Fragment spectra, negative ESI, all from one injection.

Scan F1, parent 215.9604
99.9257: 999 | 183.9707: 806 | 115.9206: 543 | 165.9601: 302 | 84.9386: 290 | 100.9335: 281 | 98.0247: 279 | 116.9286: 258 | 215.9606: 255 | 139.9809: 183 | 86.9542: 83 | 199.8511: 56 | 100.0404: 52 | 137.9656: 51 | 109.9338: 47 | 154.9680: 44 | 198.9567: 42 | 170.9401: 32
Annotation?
Likely inorganic or metal-containing ion. Retention time: 9.2 min. Collision energy 40.

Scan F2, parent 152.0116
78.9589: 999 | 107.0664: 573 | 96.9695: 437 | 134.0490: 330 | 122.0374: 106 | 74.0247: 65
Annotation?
Ion C3H7NO4P-, likely [M-H]- of C3H8NO4P; structure open. This scan alone may not settle the call. The spectrum may be mixed. Retention time: 9.2 min. Collision energy 40.
Annotated peaks: m/z 78.9589 O3P-; m/z 96.9695 H2O4P-
Ranked candidates for C3H8NO4P [M-H]-: 1-aminoprop-2-enyl dihydrogen phosphate, C=CC(N)OP(=O)(O)O 6%; (prop-2-enylamino) dihydrogen phosphate, C=CCNOP(=O)(O)O 3%; (1-aminocyclopropyl) dihydrogen phosphate, NC1(OP(=O)(O)O)CC1 3%; not listed 88%

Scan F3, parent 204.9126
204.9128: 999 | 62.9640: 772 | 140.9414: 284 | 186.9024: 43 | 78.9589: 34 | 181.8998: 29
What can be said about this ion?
Likely inorganic or metal-containing ion. Retention time: 9.2 min. Collision energy 40.

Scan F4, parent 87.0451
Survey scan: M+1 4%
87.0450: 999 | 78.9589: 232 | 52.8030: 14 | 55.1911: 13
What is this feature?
Ion formula probably C4H7O2-. This scan alone may not settle the call. Retention time: 9.2 min. Collision energy 40.

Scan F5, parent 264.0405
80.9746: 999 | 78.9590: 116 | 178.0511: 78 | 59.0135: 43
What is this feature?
Likely inorganic or metal-containing ion. Retention time: 9.2 min. Collision energy 40.

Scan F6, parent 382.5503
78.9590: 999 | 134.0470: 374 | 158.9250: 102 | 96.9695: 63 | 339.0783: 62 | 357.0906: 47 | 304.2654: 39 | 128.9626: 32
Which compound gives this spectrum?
Likely inorganic or metal-containing ion. Retention time: 9.2 min. Collision energy 40.

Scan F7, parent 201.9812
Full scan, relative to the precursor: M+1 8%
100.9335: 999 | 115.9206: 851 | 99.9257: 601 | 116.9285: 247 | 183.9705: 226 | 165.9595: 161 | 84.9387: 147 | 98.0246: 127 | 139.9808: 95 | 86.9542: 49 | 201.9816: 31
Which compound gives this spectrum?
Likely inorganic or metal-containing ion. Retention time: 9.2 min. Collision energy 40.

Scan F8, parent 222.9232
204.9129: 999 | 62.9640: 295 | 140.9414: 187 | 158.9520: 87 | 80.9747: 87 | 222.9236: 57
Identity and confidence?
Likely inorganic or metal-containing ion. Retention time: 9.2 min. Collision energy 40.

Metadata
Instrument: Thermo Q Exactive HF-X Orbitrap
Study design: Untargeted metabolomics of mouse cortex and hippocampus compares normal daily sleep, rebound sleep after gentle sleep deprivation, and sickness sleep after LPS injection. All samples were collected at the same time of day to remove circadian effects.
Run type: pooled QC
Method: data-dependent MS/MS, negative mode
Run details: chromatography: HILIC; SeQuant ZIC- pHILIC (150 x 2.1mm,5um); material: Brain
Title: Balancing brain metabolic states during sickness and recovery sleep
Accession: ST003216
